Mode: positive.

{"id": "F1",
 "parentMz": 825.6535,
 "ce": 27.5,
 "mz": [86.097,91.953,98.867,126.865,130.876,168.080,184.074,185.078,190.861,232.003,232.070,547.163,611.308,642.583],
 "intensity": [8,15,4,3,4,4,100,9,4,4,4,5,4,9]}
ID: Probably PC O-40:4, C48H90NO7P, as [M+H]+. The selected precursor is its M+1 isotope peak. Confidence 0.75. RT = 13.2 min

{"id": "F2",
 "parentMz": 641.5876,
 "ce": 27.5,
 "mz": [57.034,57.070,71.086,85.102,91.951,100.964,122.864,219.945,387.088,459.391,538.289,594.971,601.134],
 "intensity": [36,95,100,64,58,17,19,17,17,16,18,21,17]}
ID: Low-mass fragments fit 85.102 C6H13+, 71.086 C5H11+, 57.070 C4H9+, 57.034 C3H5O+. Candidate ion formulas, none certain: C43H77O3+, score 0.38. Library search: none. The spectrum may be mixed. RT = 13.5 min

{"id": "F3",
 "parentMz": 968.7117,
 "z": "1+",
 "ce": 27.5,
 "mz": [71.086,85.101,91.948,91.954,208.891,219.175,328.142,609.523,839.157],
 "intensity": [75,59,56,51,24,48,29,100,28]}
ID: Low-mass fragments fit 85.101 C6H13+, 71.086 C5H11+. No confident formula. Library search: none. RT = 13.4 min

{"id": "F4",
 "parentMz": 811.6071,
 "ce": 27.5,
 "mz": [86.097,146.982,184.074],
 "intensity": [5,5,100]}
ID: Tentative composition C44H86NNaO8P+. The selected precursor is its M+1 isotope peak. Confidence 0.64. The spectrum may be mixed. RT = 13.4 min

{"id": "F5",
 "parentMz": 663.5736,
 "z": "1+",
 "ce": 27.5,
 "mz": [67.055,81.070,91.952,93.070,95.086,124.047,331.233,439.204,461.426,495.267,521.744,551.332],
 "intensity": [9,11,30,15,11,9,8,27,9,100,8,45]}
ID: Low-mass fragments fit 95.086 C7H11+, 93.070 C7H9+, 81.070 C6H9+, 67.055 C5H7+. No confident formula. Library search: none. RT = 13.3 min

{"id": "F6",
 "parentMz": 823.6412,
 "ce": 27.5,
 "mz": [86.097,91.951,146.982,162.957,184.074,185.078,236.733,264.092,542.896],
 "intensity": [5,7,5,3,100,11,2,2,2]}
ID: Probably PC O-40:5, C48H88NO7P, as [M+H]+. The selected precursor is its M+1 isotope peak. Confidence 0.90. RT = 13.3 min

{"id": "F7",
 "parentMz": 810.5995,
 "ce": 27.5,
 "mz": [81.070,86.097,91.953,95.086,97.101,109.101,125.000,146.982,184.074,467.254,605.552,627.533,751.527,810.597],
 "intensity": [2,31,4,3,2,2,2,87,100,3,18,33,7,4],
 "annotation": ["","C5H12N+","","","","","","C2H5NaO4P+","","","","","C41H77NaO8P+ (loss of C3H9N)","precursor"]}
ID: Composition C44H86NNaO8P+; not identified further. This scan alone may not settle the call. Confidence 0.93. RT = 13.4 min

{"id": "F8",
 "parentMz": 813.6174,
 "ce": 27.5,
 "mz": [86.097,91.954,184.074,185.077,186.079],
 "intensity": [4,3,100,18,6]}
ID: Lipid PC 38:3 (C46H86NO8P, [M+H]+); chains and positions are not fixed. The selected precursor is its M+1 isotope peak. Confidence 0.93. The spectrum may be mixed. RT = 13.4 min

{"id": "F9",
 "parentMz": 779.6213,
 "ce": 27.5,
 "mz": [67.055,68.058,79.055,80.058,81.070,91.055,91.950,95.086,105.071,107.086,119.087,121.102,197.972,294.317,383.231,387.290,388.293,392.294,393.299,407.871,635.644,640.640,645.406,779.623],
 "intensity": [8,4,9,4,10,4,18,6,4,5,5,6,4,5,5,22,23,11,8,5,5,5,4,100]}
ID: Low-mass fragments fit 121.102 C9H13+, 119.087 C9H11+, 107.086 C8H11+, 105.071 C8H9+, 95.086 C7H11+, 91.055 C7H7+, 81.070 C6H9+, 79.055 C6H7+, 67.055 C5H7+. Often a marker: 91.055 (benzyl or tropylium); isomers are possible. No confident formula. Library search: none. The spectrum may be mixed. RT = 13.4 min

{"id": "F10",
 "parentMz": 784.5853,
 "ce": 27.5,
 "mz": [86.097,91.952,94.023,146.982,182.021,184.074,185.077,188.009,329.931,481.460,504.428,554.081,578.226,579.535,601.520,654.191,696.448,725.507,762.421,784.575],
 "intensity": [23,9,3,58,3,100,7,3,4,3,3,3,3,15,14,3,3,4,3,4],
 "annotation": ["C5H12N+","","","C2H5NaO4P+","","","","","","","","","","","","","","C39H75NaO8P+ (loss of C3H9N)","",""]}
ID: Tentative composition C42H84NNaO8P+. Likely class: Glycerophospholipids. This ion alone may not settle the call. Confidence 0.87. RT = 13.4 min

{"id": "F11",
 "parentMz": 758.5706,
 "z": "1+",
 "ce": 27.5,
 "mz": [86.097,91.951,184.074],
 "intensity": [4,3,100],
 "annotation": ["","","C5H15NO4P+"]}
ID: Ion C42H81NO8P+, likely [M+H]+ of C42H80NO8P; structure open. Confidence 0.74. RT = 13.4 min

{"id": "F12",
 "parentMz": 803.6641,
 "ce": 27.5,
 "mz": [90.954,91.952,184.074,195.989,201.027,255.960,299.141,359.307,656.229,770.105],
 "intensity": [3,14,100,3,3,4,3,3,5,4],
 "annotation": ["","","C5H15NO4P+","","","","","","",""]}
ID: Ion C45H92N2O7P+, likely [M+H]+ of C45H91N2O7P; structure open. Confidence 0.73. RT = 13.3 min

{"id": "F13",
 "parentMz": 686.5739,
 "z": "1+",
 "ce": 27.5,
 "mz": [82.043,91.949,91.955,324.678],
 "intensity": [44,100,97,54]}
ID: Reads as inorganic or metal-containing ion. Confidence 0.65. RT = 13.3 min

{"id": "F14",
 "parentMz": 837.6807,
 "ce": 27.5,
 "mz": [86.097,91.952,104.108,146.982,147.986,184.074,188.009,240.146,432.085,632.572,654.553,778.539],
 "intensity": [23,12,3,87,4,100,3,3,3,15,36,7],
 "annotation": ["C5H12N+","","","C2H5NaO4P+","","","","","","","",""]}
ID: Tentative composition C47H95N2NaO6P+. Confidence 0.65. The spectrum may be mixed. RT = 13.5 min

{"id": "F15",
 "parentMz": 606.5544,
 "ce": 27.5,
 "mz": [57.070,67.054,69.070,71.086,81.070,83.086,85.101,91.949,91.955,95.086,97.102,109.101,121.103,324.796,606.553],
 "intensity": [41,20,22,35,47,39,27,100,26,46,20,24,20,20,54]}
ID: Tentative composition C39H73O4+. The selected precursor is its M+1 isotope peak. Confidence 0.83. The spectrum may be mixed. RT = 13.4 min

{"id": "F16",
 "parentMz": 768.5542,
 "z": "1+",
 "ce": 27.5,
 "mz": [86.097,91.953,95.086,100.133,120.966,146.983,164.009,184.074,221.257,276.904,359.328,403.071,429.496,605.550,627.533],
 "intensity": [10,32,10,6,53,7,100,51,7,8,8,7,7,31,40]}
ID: Tentative composition C43H79NO8P+. This scan alone may not settle the call. RT = 13.5 min

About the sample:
Organism or sample type: Mus musculus
Instrument: Thermo Q Exactive Orbitrap
Treatment: dimethyl fumarate
Material: blood plasma
Medium: control diet
This injection: chromatography: Reversed phase; Thermo Acclaim C30 (150 x 2.1mm,3um); diet: ctrl; sample source: Plasma
Title: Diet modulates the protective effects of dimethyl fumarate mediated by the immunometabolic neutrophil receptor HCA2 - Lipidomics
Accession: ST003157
